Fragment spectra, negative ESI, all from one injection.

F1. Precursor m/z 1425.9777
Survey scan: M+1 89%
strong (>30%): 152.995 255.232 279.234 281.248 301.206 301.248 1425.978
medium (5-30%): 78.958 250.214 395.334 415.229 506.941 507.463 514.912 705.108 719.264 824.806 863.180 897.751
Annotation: A weak lead: CL 68:2, C77H146O17P2, [M+Na-2H]-. This ion alone may not settle the call. Confidence 0.66. Eluted at 1020 s. CE 25.
Annotated peaks: 78.958 = O3P- | 255.232 = C16H31O2- | 279.234 = C18H31O2- | 281.248 = C18H33O2- | 1425.978 = C77H144NaO17P2- precursor

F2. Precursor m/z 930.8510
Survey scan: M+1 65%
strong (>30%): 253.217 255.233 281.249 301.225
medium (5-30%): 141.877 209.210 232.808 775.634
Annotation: Best ion formula, uncertain: C59H112NO6-. This scan alone may not settle the call. Confidence 0.73. Eluted at 1011 s. CE 25.
Annotated peaks: 253.217 = C16H29O2- | 255.233 = C16H31O2-

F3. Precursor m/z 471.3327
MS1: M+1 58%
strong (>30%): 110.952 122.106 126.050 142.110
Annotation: Ion formula C26H47O7-; adduct and structure open. This scan alone may not settle the call. Much of the strong signal is not assigned to this ion. Eluted at 1028 s. CE 25.

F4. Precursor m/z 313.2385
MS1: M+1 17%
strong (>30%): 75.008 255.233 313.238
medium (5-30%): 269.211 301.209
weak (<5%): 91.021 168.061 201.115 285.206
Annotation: Likely formula C18H34O4 ([M-H]-, ion C18H33O4-). Eluted at 1017 s. CE 25.

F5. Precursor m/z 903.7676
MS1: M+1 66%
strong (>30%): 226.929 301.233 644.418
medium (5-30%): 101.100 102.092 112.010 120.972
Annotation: Best ion formula, uncertain: C56H103O8-. This scan alone may not settle the call. Much of the strong signal is not assigned to this ion. Eluted at 1013 s. CE 25.

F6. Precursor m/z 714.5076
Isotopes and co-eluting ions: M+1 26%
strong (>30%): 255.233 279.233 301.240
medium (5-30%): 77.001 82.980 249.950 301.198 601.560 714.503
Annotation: Likely formula C39H74NO8P ([M-H]-, ion C39H73NO8P-). Class: Glycerophospholipids. Confidence 0.93. Eluted at 1019 s. CE 25.
Annotated peaks: 255.233 = C16H31O2- | 279.233 = C18H31O2- | 714.503 = C39H73NO8P- precursor

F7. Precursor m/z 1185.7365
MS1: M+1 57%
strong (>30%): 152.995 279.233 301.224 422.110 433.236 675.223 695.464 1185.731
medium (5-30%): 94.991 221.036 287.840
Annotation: Likely formula C63H112O16P2 ([M-H]-, ion C63H111O16P2-). This scan alone may not settle the call. Confidence 0.75. Eluted at 1011 s. CE 25.
Ranked candidates for C63H112O16P2 [M-H]-: 28% CCCCCC=CCC=CCCCCCCCC(=O)OCC(O)COP(=O)(O)OCC(O)COP(=O)(O)OCC(COC(=O)CCCCCCCC=CCC=CCCCCC)OC(=O)CCCCCCCC=CCC=CCCCCC | 5% 1,2,2'-trilinoleoyl-,1'-monolysocardiolipin, CCCCCC=CCC=CCCCCCCCC(=O)OCC(COP(=O)(O)OCC(O)COP(=O)(O)OCC(CO)OC(=O)CCCCCCCC=CCC=CCCCCC)OC(=O)CCCCCCCC=CCC=CCCCCC | 67% something else
Annotated peaks: 152.995 = C3H6O5P- | 279.233 = C18H31O2- | 433.236 = C21H38O7P- | 1185.731 = C63H111O16P2- precursor

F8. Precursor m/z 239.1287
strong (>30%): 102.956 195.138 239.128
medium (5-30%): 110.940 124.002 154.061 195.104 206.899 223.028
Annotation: Best ion formula, uncertain: C13H19O4-. This ion alone may not settle the call. The spectrum may be mixed. Eluted at 1021 s. CE 25.

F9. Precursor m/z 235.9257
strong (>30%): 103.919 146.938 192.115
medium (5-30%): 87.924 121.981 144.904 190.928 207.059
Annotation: Likely inorganic or metal-containing ion. Confidence 0.80. The spectrum may be mixed. Eluted at 1019 s. CE 25.

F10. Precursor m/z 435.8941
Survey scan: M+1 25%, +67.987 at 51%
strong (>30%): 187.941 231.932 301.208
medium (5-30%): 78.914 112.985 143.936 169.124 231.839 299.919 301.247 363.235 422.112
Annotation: Likely inorganic or metal-containing ion. Confidence 0.80. Eluted at 1022 s. CE 25.

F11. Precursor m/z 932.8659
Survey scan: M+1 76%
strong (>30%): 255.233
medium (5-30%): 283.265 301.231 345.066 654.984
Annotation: Best ion formula, uncertain: C59H114NO6-. Class: Fatty Acyls. Confidence 0.77. Eluted at 1023 s. CE 25.
Annotated peaks: 255.233 = C16H31O2- | 283.265 = C18H35O2-

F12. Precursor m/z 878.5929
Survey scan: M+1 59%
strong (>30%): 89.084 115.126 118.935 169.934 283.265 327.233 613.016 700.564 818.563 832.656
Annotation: Probably PC 40:6, C48H84NO8P, as [M+HCOO]-. Eluted at 1021 s. CE 25.

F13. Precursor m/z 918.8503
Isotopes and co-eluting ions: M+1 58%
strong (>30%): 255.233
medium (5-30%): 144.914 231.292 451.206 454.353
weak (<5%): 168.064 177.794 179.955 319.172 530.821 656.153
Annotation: Best ion formula, uncertain: C58H112NO6-. Confidence 0.82. Eluted at 1016 s. CE 25.
Annotated peaks: 255.233 = C16H31O2- | 454.353 = C26H48NO5-

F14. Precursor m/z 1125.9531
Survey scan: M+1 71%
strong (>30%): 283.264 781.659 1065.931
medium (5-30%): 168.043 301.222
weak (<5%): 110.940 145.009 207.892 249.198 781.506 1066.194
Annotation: [M+HCOO]- of C65H129N2O7P; a weak lead is CCCCCCCCCCCCCC=CC(OC(=O)CCCCCCCCCCCCCCCCC)C(COP(=O)([O-])OCC[N+](C)(C)C)NC(=O)CCCCCCCCCCCCCCCCCCCCCCC or something close to it. Confidence 0.51. Eluted at 1016 s. CE 25.
Ranked candidates for C65H129N2O7P [M+HCOO]-: 16% CCCCCCCCCCCCCC=CC(OC(=O)CCCCCCCCCCCCCCCCC)C(COP(=O)([O-])OCC[N+](C)(C)C)NC(=O)CCCCCCCCCCCCCCCCCCCCCCC | 7% CCCCCCCCCCCC=CC(OC(=O)CCCCCCCCCCCCCCCCC)C(COP(=O)([O-])OCC[N+](C)(C)C)NC(=O)CCCCCCCCCCCCCCCCCCCCCCCCC | 77% something else
Annotated peaks: 168.043 = C4H11NO4P- | 283.264 = C18H35O2- | 781.659 = C46H90N2O5P- | 1065.931 = C64H126N2O7P- (loss of C2H4O2)

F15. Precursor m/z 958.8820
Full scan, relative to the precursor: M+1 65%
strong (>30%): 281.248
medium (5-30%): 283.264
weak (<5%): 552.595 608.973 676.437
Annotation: Best ion formula, uncertain: C61H116NO6-. This scan alone may not settle the call. Confidence 0.70. Eluted at 1027 s. CE 25.
Annotated peaks: 281.248 = C18H33O2- | 283.264 = C18H35O2-

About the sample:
Organism: Mus musculus
Acquired on: Thermo Q Exactive Plus Orbitrap
Sample metadata: treatment: 24 h fasting, no NAC; genotype: wild type; method: negative mode, reversed phase C18; material: liver; chromatography: Reversed phase; ACQUITY UPLC CSH C18 (100 x 2.1mm,1.7um)
Project: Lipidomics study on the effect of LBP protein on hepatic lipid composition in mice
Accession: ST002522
